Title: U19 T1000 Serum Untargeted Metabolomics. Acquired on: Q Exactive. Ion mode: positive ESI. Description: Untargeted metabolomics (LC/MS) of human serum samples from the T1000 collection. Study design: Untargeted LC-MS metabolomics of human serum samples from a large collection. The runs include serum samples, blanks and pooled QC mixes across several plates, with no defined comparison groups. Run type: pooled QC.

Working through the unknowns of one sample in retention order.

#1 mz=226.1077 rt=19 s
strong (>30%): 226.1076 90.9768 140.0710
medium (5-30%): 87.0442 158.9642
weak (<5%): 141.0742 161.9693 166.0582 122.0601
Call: Best ion formula, uncertain: C11H16NO4+. Another ion of the same compound would help confirm this.

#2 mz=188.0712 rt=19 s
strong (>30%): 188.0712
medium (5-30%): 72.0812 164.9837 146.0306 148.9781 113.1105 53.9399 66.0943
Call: Best ion formula, uncertain: C11H10NO2+. May be an in-source fragment.

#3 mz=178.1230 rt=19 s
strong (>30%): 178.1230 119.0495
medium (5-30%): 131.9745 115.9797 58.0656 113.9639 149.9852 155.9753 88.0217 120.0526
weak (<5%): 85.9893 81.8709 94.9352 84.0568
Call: Ion formula C11H16NO+; adduct and structure open.

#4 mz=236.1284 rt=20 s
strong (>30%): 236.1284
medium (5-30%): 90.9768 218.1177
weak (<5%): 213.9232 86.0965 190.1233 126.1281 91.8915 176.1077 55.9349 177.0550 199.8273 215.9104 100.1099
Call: Best ion formula, uncertain: C13H18NO3+. This spectrum alone may not be enough to confirm it.

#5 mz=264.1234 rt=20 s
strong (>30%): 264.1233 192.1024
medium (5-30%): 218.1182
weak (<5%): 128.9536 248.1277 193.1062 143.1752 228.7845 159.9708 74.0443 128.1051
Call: Ion formula C14H18NO4+; adduct and structure open. A better scan would help confirm this.
Assigned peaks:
192.1024 = C11H14NO2+
218.1182 = C13H16NO2+
264.1233 = C14H18NO4+ precursor

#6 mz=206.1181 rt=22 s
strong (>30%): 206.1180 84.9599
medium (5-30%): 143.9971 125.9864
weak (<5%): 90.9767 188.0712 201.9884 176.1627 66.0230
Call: Ion formula C12H16NO2+; adduct and structure open. Another ion of the same compound would help confirm this.

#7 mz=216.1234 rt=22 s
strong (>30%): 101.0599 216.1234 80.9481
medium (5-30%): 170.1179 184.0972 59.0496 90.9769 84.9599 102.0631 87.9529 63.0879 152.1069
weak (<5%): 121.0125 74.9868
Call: Tentatively 1-(4-methoxy-4-oxobutyl)pyrrolidine-2-carboxylic acid, COC(=O)CCCN1CCCC1C(=O)O (C10H17NO4, [M+H]+). Class: Carboxylic acids and derivatives.
Structure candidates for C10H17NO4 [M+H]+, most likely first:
64% 1-(4-methoxy-4-oxobutyl)pyrrolidine-2-carboxylic acid, COC(=O)CCCN1CCCC1C(=O)O
36% not listed
Assigned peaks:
59.0496 = C3H7O+
101.0599 = C5H9O2+
152.1069 = C9H14NO+
170.1179 = C9H16NO2+
184.0972 = C9H14NO3+
216.1234 = C10H18NO4+ precursor

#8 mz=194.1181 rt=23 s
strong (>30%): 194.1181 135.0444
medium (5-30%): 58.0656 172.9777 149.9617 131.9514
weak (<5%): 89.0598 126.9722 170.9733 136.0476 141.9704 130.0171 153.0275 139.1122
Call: Best ion formula, uncertain: C11H16NO2+.
Structure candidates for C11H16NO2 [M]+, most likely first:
40% (3-carboxyphenyl)methyl-trimethylazanium, C[N+](C)(C)Cc1cccc(C(=O)O)c1
5% (4-carboxyphenyl)methyl-trimethylazanium, C[N+](C)(C)Cc1ccc(C(=O)O)cc1
55% not listed
Assigned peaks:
58.0656 = C3H8N+
135.0444 = C8H7O2+
139.1122 = C9H15O+
194.1181 = C11H16NO2+ precursor

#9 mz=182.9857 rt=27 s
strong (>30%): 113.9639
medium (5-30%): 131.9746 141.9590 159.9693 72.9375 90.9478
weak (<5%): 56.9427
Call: Reads as inorganic or metal-containing ion.

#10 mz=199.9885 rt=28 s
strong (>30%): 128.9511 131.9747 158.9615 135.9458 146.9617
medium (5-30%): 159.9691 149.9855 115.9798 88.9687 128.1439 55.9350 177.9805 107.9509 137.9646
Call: Reads as inorganic or metal-containing ion.

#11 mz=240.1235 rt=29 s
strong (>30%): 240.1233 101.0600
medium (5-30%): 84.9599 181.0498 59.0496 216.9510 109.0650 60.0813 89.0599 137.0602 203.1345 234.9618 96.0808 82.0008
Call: Best ion formula, uncertain: C12H18NO4+.
Assigned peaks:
59.0496 = C3H7O+
60.0813 = C3H10N+
89.0599 = C4H9O2+
96.0808 = C6H10N+
101.0600 = C5H9O2+
109.0650 = C7H9O+
137.0602 = C8H9O2+
181.0498 = C9H9O4+
240.1233 = C12H18NO4+ precursor

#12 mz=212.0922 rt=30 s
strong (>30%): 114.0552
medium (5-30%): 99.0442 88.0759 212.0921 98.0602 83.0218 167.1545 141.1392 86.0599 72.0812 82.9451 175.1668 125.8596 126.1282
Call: Ion formula C10H14NO4+; adduct and structure open. A better scan would help confirm this.
Assigned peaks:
72.0812 = C4H10N+
86.0599 = C4H8NO+
88.0759 = C4H10NO+
98.0602 = C5H8NO+
99.0442 = C5H7O2+
114.0552 = C5H8NO2+
212.0921 = C10H14NO4+ precursor

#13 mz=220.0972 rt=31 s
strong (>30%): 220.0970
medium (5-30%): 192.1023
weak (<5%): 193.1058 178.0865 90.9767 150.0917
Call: Best ion formula, uncertain: C12H14NO3+.
Assigned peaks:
178.0865 = C10H12NO2+
192.1023 = C11H14NO2+
220.0970 = C12H14NO3+ precursor

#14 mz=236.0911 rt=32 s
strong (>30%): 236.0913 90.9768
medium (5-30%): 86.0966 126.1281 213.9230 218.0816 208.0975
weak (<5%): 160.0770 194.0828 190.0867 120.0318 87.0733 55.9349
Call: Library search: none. Formula: undetermined. Mass differences fit H2O to 218.0816, CH2O2 to 190.0867. Small ions: 86.0966 C5H12N+.

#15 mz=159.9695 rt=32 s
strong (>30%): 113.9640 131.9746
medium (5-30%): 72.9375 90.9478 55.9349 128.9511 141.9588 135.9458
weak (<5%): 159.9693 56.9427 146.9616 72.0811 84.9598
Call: Reads as inorganic or metal-containing ion.

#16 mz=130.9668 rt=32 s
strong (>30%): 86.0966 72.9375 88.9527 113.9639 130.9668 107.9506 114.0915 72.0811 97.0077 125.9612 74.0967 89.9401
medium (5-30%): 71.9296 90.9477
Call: Reads as iron adduct ion (FeC2H5NO2+).

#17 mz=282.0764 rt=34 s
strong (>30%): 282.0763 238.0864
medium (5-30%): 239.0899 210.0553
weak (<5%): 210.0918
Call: Ion C16H12NO4+, likely [M+H]+ of C16H11NO4; structure open.
Assigned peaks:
210.0553 = C13H8NO2+
210.0918 = C14H12NO+
238.0864 = C15H12NO2+
282.0763 = C16H12NO4+ precursor

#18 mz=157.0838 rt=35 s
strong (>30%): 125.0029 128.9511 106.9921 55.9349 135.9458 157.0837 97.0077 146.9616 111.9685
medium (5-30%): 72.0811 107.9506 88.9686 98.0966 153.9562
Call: Ion formula C6H14NaO3+; adduct and structure open. Another ion of the same compound would help confirm this. Some main peaks are unassigned, so the spectrum may be mixed.

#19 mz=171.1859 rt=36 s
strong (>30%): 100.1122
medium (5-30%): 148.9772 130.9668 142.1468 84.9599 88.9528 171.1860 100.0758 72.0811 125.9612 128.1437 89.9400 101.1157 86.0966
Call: Ion C10H23N2+, likely [M+H]+ of C10H22N2; structure open.
Structure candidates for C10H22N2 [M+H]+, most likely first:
17% N,N,N',N'-tetraethylethene-1,2-diamine, CCN(C=CN(CC)CC)CC
83% not listed
Assigned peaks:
72.0811 = C4H10N+
86.0966 = C5H12N+
100.1122 = C6H14N+
128.1437 = C8H18N+
171.1860 = C10H23N2+ precursor

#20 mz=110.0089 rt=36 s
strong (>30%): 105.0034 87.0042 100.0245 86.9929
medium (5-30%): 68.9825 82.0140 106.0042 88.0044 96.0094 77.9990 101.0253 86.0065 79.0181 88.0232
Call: Reads as magnesium adduct ion (MgC3H4NO2+).

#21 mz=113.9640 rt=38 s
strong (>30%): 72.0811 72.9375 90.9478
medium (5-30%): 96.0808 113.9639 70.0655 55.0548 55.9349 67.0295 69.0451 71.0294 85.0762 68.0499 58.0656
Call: Reads as iron adduct ion (FeC2H4NO+). A better scan would help confirm this.

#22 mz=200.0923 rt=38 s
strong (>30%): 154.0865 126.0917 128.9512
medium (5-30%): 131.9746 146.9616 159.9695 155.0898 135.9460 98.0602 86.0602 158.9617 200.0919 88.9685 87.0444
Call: Ion C9H14NO4+, likely [M+H]+ of C9H13NO4; structure open.
Structure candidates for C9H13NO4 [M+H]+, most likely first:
12% 4-(2,6-dioxopiperidin-1-yl)butanoic acid, O=C(O)CCCN1C(=O)CCCC1=O
88% not listed
Assigned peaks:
86.0602 = C4H8NO+
87.0444 = C4H7O2+
98.0602 = C5H8NO+
126.0917 = C7H12NO+
154.0865 = C8H12NO2+
200.0919 = C9H14NO4+ precursor

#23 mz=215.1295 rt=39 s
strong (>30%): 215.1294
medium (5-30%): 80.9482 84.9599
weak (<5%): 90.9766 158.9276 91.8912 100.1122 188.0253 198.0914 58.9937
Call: Reads as inorganic or metal-containing ion.

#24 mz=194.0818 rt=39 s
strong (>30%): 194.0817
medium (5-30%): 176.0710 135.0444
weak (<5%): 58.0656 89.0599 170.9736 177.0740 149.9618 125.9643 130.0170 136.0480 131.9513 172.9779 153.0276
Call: Best ion formula, uncertain: C10H12NO3+.
Assigned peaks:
58.0656 = C3H8N+
89.0599 = C4H9O2+
135.0444 = C8H7O2+
176.0710 = C10H10NO2+
194.0817 = C10H12NO3+ precursor

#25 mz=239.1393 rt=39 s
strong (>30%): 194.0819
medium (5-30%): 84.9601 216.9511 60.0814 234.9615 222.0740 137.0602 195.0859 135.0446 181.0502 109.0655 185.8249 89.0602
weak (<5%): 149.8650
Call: Best ion formula, uncertain: C12H19N2O3+. A better scan would help confirm this.
Assigned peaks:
60.0814 = C3H10N+
109.0655 = C7H9O+
135.0446 = C8H7O2+
137.0602 = C8H9O2+
194.0819 = C10H12NO3+

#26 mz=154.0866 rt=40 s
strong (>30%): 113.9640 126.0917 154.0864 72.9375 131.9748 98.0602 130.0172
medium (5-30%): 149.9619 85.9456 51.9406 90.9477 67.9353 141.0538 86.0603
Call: Best ion formula, uncertain: C8H12NO2+. Another ion of the same compound would help confirm this. Some main peaks are unassigned, so the spectrum may be mixed.

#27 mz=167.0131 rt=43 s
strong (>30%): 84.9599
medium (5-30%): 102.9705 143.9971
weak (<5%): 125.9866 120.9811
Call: Reads as inorganic or metal-containing ion.

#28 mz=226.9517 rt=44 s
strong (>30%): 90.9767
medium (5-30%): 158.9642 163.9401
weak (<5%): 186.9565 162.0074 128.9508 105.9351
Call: Reads as inorganic or metal-containing ion.

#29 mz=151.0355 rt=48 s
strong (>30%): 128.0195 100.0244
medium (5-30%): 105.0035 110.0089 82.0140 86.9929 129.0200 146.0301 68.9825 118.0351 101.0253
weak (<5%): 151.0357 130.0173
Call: Reads as magnesium adduct ion (MgC5H7N2O2+).
